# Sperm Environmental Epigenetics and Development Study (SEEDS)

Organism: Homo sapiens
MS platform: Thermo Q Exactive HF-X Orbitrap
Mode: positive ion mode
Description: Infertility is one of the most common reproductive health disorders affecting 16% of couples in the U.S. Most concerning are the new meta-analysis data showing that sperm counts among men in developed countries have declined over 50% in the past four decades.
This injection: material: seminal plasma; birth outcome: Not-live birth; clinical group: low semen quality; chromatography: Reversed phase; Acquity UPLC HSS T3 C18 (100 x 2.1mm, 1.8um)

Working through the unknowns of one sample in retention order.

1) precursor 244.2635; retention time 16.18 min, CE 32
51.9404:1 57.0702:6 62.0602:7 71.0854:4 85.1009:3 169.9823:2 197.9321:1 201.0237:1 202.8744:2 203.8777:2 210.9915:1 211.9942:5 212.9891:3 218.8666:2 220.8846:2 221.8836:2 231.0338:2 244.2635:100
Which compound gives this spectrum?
Likely formula C15H33NO ([M+H]+, ion C15H34NO+).

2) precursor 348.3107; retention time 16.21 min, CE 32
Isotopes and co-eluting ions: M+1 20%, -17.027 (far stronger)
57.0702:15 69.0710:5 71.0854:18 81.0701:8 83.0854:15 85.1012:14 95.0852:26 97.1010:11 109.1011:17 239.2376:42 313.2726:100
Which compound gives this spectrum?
Composition C19H42NO4+; not identified further. Likely class: Glycerolipids.
Assigned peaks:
  57.0702: C4H9+
  71.0854: C5H11+
  81.0701: C6H9+
  83.0854: C6H11+
  85.1012: C6H13+
  95.0852: C7H11+
  97.1010: C7H13+
  109.1011: C8H13+
  239.2376: C16H31O+

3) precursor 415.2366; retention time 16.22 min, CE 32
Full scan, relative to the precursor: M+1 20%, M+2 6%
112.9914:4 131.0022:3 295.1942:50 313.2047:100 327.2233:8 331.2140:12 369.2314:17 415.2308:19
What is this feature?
Mass differences fit CH2O2 to 369.2314. Formula candidates: C19H35N4O4S+ (90% of fragment height).

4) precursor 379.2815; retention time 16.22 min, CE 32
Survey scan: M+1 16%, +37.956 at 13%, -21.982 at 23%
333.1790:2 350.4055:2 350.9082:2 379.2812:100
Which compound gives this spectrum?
Composition C21H40NaO4+; not identified further. This ion alone may not settle the call.

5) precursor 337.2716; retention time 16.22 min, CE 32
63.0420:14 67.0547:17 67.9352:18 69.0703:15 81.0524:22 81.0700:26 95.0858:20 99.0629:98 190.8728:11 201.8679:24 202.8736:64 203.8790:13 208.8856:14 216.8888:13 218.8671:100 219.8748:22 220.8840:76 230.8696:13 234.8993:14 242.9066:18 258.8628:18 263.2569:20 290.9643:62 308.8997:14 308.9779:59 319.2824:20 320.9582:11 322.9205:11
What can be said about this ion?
Small ions: 95.0858 C7H11+, 81.0700 C6H9+, 69.0703 C5H9+, 67.0547 C5H7+. The spectrum may be mixed.

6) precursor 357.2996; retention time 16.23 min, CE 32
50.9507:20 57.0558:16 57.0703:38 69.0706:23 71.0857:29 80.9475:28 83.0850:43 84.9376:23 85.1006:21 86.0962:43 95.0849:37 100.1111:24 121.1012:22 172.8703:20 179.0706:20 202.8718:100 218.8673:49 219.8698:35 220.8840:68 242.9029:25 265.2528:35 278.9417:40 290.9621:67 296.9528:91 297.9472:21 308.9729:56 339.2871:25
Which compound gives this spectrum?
Small ions: 121.1012 C9H13+, 86.0962 C5H12N+, 83.0850 C6H11+, 71.0857 C5H11+, 57.0703 C4H9+. Possible markers: 86.0962 (leucine or isoleucine immonium). The spectrum may be mixed.

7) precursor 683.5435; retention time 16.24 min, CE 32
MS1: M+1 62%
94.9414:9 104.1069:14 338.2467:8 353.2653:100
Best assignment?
Tentative composition C38H76NaO8+. This scan alone may not settle the call.
Assigned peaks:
  353.2653: C19H38NaO4+

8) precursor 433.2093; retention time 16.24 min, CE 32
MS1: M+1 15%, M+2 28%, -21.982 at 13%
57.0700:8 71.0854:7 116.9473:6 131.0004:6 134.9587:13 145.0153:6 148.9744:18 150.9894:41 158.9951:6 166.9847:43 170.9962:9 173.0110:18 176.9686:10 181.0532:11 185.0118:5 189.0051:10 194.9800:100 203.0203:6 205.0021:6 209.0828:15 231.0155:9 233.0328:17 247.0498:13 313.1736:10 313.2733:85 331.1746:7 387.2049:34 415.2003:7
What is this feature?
Mass differences fit CH2O2 to 387.2049. Small ions: 71.0854 C5H11+, 57.0700 C4H9+.

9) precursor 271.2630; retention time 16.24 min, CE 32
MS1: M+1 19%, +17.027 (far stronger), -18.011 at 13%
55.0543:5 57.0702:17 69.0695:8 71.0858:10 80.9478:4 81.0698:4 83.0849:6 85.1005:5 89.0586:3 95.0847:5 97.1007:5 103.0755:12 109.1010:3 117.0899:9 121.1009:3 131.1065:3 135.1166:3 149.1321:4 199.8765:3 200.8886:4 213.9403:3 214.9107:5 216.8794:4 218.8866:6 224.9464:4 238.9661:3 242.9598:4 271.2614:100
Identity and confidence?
Formula candidates: C17H35O2+ (49% of fragment height). Top candidate: [M+H]+ of C17H34O2. Under C17H35O2+: fragments: 149.1321 C11H17+, 135.1166 C10H15+, 131.1065 C7H15O2+, 121.1009 C9H13+, 109.1010 C8H13+, 103.0755 C5H11O2+, 97.1007 C7H13+, 95.0847 C7H11+, 85.1005 C6H13+, 83.0849 C6H11+, 81.0698 C6H9+, 71.0858 C5H11+, 69.0695 C5H9+, 57.0702 C4H9+, 55.0543 C4H7+.

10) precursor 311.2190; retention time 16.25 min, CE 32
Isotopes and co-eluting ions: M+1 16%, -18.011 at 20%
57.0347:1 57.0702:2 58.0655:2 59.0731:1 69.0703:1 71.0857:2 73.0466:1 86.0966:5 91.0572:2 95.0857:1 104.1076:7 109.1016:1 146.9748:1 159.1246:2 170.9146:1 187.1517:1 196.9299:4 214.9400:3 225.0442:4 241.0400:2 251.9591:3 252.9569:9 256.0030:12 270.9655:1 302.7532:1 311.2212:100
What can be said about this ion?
Reads as siloxane background ion. This scan alone may not settle the call.

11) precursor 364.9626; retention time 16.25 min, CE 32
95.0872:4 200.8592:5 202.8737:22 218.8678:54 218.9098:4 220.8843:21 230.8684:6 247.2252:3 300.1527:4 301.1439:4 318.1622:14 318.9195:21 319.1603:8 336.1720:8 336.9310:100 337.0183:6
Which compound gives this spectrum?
Reads as inorganic or metal-containing ion.

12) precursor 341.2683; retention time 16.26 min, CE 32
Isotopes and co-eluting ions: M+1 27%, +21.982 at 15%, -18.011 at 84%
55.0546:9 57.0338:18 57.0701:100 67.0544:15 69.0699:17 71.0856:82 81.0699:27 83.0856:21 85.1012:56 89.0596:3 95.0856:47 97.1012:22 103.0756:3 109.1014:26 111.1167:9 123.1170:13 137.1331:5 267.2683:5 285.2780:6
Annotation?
Tentative composition C20H37O4+. The call may need more than this one scan.
Assigned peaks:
  55.0546: C4H7+
  57.0338: C3H5O+
  57.0701: C4H9+
  67.0544: C5H7+
  69.0699: C5H9+
  71.0856: C5H11+
  81.0699: C6H9+
  83.0856: C6H11+
  85.1012: C6H13+
  95.0856: C7H11+
  97.1012: C7H13+
  109.1014: C8H13+
  111.1167: C8H15+
  123.1170: C9H15+
  137.1331: C10H17+
  267.2683: C18H35O+ loss of C2H2O3
  285.2780: C18H37O2+ loss of C2O2

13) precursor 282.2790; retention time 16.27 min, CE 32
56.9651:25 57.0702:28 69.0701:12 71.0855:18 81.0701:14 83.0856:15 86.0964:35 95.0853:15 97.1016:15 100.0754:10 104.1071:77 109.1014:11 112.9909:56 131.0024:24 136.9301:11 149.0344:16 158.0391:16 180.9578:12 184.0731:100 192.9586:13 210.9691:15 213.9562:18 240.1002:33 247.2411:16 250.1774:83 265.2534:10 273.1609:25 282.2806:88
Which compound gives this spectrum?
Small ions: 109.1014 C8H13+, 104.1071 C5H14NO+, 100.0754 C5H10NO+, 97.1016 C7H13+, 95.0853 C7H11+, 86.0964 C5H12N+, 83.0856 C6H11+, 81.0701 C6H9+, 71.0855 C5H11+, 69.0701 C5H9+, 57.0702 C4H9+. Possible markers: 104.1071 (choline). The spectrum may be mixed.

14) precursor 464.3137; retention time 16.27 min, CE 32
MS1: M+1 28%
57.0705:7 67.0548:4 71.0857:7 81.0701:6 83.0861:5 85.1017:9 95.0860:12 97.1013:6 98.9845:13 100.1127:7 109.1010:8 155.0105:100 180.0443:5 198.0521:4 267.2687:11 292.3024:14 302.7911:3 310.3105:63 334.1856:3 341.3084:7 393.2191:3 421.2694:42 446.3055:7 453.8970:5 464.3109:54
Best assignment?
Small ions: 109.1010 C8H13+, 100.1127 C6H14N+, 97.1013 C7H13+, 95.0860 C7H11+, 85.1017 C6H13+, 83.0861 C6H11+, 81.0701 C6H9+, 71.0857 C5H11+, 57.0705 C4H9+.

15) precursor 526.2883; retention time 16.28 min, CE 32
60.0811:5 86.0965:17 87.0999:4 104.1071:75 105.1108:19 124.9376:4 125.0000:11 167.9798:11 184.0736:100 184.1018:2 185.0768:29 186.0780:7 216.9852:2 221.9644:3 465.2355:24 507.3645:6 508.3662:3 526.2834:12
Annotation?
Small ions: 104.1071 C5H14NO+, 86.0965 C5H12N+, 60.0811 C3H10N+. Possible markers: 104.1071 (choline). The spectrum may be mixed.

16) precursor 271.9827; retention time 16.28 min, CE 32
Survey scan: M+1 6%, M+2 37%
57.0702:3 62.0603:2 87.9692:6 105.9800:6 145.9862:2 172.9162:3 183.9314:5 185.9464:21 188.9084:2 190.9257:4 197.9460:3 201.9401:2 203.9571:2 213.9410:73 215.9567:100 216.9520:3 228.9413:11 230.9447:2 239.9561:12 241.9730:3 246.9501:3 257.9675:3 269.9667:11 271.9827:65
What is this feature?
Reads as inorganic or metal-containing ion.

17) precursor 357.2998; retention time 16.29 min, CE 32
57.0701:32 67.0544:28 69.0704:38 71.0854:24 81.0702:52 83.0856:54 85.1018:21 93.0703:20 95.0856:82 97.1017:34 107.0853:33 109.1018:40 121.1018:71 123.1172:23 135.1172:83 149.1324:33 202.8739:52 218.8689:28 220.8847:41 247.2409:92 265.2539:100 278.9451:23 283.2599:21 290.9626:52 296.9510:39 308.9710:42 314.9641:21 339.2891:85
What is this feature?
Composition C21H41O4+; not identified further. Likely class: Glycerolipids. The spectrum may be mixed.
Assigned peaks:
  57.0701: C4H9+
  67.0544: C5H7+
  69.0704: C5H9+
  71.0854: C5H11+
  81.0702: C6H9+
  83.0856: C6H11+
  85.1018: C6H13+
  93.0703: C7H9+
  95.0856: C7H11+
  97.1017: C7H13+
  107.0853: C8H11+
  109.1018: C8H13+
  121.1018: C9H13+
  123.1172: C9H15+
  135.1172: C10H15+
  149.1324: C11H17+
  339.2891: C21H39O3+ loss of H2O

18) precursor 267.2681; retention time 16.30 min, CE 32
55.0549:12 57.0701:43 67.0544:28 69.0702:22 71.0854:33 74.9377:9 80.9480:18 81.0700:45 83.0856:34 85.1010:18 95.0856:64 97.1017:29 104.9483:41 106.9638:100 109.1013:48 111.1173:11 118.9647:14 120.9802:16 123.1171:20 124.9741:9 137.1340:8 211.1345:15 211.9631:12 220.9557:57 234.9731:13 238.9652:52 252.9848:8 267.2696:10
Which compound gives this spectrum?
Tentative composition C18H35O+. The spectrum may be mixed.
Assigned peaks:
  55.0549: C4H7+
  57.0701: C4H9+
  67.0544: C5H7+
  69.0702: C5H9+
  71.0854: C5H11+
  81.0700: C6H9+
  83.0856: C6H11+
  85.1010: C6H13+
  95.0856: C7H11+
  97.1017: C7H13+
  109.1013: C8H13+
  111.1173: C8H15+
  123.1171: C9H15+
  267.2696: precursor

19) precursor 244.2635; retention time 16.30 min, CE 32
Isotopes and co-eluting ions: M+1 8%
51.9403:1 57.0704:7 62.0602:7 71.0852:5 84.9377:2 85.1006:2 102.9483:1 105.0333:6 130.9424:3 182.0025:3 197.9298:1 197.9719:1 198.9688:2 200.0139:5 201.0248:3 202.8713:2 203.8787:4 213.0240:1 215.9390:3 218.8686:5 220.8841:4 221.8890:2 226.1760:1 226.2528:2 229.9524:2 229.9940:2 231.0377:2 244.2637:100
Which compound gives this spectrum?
Likely formula C15H33NO ([M+H]+, ion C15H34NO+).
